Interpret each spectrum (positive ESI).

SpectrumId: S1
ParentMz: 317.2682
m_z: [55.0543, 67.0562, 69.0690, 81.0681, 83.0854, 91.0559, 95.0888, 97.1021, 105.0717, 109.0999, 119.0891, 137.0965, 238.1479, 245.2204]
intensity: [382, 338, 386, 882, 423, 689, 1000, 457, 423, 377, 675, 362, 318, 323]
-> C18H37O4+; most likely C18H36O4 as [M+H]+. No structure assigned. Retention time: 7.5 min.

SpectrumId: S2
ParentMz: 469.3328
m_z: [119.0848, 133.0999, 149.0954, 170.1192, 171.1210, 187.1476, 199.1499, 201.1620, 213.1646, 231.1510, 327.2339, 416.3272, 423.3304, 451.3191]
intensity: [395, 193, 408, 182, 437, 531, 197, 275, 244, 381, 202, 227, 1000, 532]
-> No formula scored well. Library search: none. Retention time: 7.5 min.

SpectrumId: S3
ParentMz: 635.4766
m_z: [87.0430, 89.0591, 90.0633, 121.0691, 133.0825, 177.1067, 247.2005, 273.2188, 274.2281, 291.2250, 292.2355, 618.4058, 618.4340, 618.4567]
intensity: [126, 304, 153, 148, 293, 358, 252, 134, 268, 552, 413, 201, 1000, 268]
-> Fragments with one fitting formula: 89.0591 C4H9O2+, 87.0430 C4H7O2+. Commonly read as 89.0591 (polyethylene glycol unit), though other structures fit. No formula scored well. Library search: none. Retention time: 7.6 min.

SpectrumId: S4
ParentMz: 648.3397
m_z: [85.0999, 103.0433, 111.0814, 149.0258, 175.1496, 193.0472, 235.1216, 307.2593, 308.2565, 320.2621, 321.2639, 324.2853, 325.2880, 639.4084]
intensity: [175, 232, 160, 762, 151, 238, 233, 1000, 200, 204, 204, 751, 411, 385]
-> Fragments with one fitting formula: 111.0814 C7H11O+. No formula scored well. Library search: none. Retention time: 7.6 min.

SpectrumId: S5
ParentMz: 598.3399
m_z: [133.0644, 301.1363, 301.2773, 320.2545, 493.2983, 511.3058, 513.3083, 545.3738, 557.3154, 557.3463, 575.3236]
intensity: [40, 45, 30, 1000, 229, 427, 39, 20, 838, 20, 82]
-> Candidate ion formulas, none certain: C31H52NO8S+ 0.15. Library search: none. Retention time: 7.6 min.

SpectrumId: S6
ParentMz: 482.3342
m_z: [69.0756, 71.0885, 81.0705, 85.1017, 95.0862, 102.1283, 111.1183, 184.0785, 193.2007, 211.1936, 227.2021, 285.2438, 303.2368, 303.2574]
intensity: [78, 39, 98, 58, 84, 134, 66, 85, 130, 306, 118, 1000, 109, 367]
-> Fragments with one fitting formula: 102.1283 C6H16N+, 95.0862 C7H11+, 85.1017 C6H13+, 81.0705 C6H9+. No formula scored well. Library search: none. Retention time: 7.6 min.

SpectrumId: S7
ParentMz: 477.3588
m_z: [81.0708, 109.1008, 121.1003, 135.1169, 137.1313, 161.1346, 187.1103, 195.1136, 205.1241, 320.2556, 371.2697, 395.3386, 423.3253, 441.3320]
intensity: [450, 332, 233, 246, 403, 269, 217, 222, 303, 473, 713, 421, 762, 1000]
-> Tentative composition C29H49O5+. Retention time: 7.6 min.

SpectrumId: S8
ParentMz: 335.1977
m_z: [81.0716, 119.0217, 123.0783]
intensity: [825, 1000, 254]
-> The ion is C18H32KO3+. This ion alone may not settle the call. Retention time: 7.7 min.

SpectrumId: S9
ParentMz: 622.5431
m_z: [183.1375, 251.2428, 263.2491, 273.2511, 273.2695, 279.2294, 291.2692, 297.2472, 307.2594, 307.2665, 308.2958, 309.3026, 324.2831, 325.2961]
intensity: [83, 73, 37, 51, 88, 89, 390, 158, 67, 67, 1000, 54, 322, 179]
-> Tentative composition C38H72NO5+. Confidence 0.77. Retention time: 7.7 min.
Fragment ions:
  183.1375: C11H19O2+
  291.2692: C20H35O+
  297.2472: C21H31N+•
  308.2958: C20H38NO+
  324.2831: C24H36+•

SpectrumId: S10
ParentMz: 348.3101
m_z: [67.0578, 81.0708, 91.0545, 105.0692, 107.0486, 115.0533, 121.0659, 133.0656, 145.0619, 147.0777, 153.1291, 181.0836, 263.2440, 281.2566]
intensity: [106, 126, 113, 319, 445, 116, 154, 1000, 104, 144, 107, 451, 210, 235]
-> Tentative composition C19H42NO4+. This ion alone may not settle the call. Retention time: 7.7 min.

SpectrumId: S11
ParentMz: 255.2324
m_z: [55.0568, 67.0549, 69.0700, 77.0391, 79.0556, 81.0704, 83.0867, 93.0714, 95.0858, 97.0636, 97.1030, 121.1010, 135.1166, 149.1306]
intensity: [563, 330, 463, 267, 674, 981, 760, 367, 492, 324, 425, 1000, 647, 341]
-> Tentative composition C16H31O2+. This ion alone may not settle the call. Confidence 0.76. Retention time: 7.7 min.
Fragment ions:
  67.0549: C5H7+
  69.0700: C5H9+
  77.0391: C6H5+
  81.0704: C6H9+
  83.0867: C6H11+
  95.0858: C7H11+
  97.0636: C6H9O+
  121.1010: C9H13+
  135.1166: C10H15+

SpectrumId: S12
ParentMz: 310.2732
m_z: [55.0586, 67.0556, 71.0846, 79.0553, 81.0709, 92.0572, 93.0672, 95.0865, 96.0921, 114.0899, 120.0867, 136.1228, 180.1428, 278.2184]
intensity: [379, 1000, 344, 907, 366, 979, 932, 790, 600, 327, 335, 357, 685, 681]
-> The ion is C19H36NO2+. Retention time: 7.8 min.

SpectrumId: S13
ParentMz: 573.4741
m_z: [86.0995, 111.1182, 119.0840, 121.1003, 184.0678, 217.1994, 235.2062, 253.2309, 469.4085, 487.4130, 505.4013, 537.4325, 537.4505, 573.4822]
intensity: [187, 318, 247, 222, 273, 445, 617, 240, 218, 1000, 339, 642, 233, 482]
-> Precursor loses 2 H2O to 537.4505. No formula scored well. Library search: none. Retention time: 7.8 min.

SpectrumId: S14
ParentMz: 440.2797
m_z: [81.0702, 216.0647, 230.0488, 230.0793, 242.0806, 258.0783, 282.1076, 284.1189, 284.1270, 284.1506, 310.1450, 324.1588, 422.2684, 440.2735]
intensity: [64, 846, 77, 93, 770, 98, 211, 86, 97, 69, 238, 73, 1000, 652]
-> Precursor loses H2O to 422.2684. Fragments with one fitting formula: 81.0702 C6H9+. No formula scored well. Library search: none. Retention time: 7.8 min.

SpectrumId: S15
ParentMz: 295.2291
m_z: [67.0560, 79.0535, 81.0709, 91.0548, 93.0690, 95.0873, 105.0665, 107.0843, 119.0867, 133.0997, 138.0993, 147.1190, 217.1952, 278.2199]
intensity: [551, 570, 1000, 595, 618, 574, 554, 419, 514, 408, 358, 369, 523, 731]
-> Fragments with one fitting formula: 119.0867 C9H11+, 91.0548 C7H7+, 81.0709 C6H9+. Commonly read as 91.0548 (benzyl or tropylium), though other structures fit. No formula scored well. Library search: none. Retention time: 7.8 min.

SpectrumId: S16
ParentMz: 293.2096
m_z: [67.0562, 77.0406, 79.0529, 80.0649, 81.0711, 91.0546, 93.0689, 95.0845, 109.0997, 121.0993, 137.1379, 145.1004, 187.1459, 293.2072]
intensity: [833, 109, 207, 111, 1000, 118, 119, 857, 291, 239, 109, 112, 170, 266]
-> Tentative composition C16H30NaO3+. This ion alone may not settle the call. Confidence 0.69. Retention time: 7.9 min.
Fragment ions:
  81.0711: C6H9+
  91.0546: C7H7+
  93.0689: C7H9+
  95.0845: C7H11+
  145.1004: C11H13+
  293.2072: C16H30NaO3+ precursor

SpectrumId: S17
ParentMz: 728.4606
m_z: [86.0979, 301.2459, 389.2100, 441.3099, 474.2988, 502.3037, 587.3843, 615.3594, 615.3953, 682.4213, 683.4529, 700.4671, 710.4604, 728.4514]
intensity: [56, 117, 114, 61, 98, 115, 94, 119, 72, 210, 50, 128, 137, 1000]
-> Precursor loses CO to 700.4671, C2H6O to 682.4213. No formula scored well. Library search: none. Retention time: 7.9 min.

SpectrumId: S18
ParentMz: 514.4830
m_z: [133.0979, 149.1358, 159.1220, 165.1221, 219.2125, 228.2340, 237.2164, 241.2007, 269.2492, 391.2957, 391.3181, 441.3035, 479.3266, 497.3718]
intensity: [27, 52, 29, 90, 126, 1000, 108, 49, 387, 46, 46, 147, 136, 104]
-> The ion is C31H64NO4+. Retention time: 8.0 min.

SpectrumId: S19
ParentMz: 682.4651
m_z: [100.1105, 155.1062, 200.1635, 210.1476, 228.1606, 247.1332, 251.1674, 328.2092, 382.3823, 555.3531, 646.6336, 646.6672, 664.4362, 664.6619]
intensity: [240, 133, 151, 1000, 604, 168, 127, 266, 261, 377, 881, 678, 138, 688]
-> [M+H]+ of C36H63N3O9; a weak lead is Enniatin A2, CCC(C)C1C(=O)OC(C(C)C)C(=O)N(C)C(C(C)CC)C(=O)OC(C(C)C)C(=O)N(C)C(CC(C)C)C(=O)OC(C(C)C)C(=O)N1C or something close to it. Confidence 0.50. Retention time: 8.0 min.
Chance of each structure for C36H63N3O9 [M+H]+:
  Enniatin A, CCC(C)C1C(=O)OC(C(C)C)C(=O)N(C)C(C(C)CC)C(=O)OC(C(C)C)C(=O)N(C)C(C(C)CC)C(=O)OC(C(C)C)C(=O)N1C, p=36%
  Enniatin C, CC(C)CC1C(=O)OC(C(C)C)C(=O)N(C)C(CC(C)C)C(=O)OC(C(C)C)C(=O)N(C)C(CC(C)C)C(=O)OC(C(C)C)C(=O)N1C, p=23%
  Enniatin A2, CCC(C)C1C(=O)OC(C(C)C)C(=O)N(C)C(C(C)CC)C(=O)OC(C(C)C)C(=O)N(C)C(CC(C)C)C(=O)OC(C(C)C)C(=O)N1C, p=4%
  not listed, p=37%
Fragment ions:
  155.1062: C9H15O2+
  200.1635: C11H22NO2+
  210.1476: C12H20NO2+
  228.1606: C12H22NO3+
  247.1332: C15H19O3+
  251.1674: C18H21N+•
  328.2092: C12H30N3O7+
  555.3531: C30H51O9+

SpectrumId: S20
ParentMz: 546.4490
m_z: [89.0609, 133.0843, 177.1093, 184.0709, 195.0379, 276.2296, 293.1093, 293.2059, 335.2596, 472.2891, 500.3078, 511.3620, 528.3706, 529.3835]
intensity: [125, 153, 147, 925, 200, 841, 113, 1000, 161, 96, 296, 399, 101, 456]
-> Fragments with one fitting formula: 89.0609 C4H9O2+. No formula scored well. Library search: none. Retention time: 8.2 min.

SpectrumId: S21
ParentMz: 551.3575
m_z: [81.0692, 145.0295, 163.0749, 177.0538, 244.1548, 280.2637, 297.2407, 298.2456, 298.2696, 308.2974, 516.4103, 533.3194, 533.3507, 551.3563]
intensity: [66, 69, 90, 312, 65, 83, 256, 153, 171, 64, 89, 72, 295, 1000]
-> No formula scored well. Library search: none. Retention time: 8.2 min.

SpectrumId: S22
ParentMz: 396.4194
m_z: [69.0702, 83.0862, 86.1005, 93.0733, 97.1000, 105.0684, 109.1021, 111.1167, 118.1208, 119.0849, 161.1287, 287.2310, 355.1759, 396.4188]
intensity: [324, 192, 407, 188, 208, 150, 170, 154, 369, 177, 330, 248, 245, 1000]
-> Fragments with one fitting formula: 111.1167 C8H15+, 109.1021 C8H13+, 97.1000 C7H13+, 83.0862 C6H11+, 69.0702 C5H9+. No formula scored well. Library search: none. Retention time: 8.2 min.

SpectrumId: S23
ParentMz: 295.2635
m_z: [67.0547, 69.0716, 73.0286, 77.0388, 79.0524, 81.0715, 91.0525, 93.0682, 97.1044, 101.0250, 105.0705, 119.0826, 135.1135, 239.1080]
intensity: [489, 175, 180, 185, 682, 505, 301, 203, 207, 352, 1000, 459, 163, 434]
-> C19H35O2+; most likely C19H34O2 as [M+H]+. No structure assigned. Much of the strong signal is not assigned to this ion. Retention time: 8.3 min.

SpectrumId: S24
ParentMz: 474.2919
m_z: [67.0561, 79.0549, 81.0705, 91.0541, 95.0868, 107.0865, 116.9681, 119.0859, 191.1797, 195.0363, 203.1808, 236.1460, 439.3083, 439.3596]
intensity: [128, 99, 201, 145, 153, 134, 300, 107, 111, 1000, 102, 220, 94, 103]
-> Tentative composition C20H44NO11+. The call may need more than this one scan. Confidence 0.52. Retention time: 8.3 min.
Fragment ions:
  79.0549: C6H7+
  81.0705: C6H9+
  91.0541: C7H7+
  107.0865: C8H11+
  119.0859: C9H11+
  191.1797: C14H23+
  203.1808: C15H23+

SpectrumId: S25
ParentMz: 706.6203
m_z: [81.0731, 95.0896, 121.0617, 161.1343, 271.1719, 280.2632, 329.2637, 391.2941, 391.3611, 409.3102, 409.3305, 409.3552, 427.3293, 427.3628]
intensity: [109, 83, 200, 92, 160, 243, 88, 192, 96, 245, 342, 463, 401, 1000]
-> No formula scored well. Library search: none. Retention time: 8.3 min.

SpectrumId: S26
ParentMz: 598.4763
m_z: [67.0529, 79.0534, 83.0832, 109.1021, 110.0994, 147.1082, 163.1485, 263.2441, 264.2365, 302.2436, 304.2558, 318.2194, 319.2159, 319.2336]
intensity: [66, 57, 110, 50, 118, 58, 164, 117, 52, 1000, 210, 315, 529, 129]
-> Fragments with one fitting formula: 163.1485 C12H19+, 109.1021 C8H13+. No formula scored well. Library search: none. Retention time: 8.3 min.

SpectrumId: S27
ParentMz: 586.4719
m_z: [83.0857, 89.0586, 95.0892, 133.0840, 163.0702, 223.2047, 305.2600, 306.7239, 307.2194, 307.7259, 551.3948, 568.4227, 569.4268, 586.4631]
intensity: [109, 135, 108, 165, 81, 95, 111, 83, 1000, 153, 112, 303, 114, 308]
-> Fragments with one fitting formula: 89.0586 C4H9O2+, 83.0857 C6H11+. No formula scored well. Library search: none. Retention time: 8.4 min.

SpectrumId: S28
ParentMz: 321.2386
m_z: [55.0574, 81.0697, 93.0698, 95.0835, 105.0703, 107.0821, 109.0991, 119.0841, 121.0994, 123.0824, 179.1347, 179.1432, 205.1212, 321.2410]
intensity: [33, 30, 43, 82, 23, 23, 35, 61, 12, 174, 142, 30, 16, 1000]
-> Fragments with one fitting formula: 105.0703 C8H9+, 93.0698 C7H9+, 81.0697 C6H9+. No formula scored well. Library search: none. Retention time: 8.4 min.

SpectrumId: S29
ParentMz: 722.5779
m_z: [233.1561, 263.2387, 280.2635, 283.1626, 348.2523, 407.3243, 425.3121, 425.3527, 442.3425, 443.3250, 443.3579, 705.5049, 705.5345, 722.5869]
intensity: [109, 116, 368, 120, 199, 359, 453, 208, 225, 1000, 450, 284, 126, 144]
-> No formula scored well. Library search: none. Retention time: 8.5 min.

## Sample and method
Source given for the study: unidentified soil organisms
MS platform: TripleTOF 5600
Run details: method: positive mode, TripleTOF 5600; material: soil
Project: Nitrogen deposition soil samples
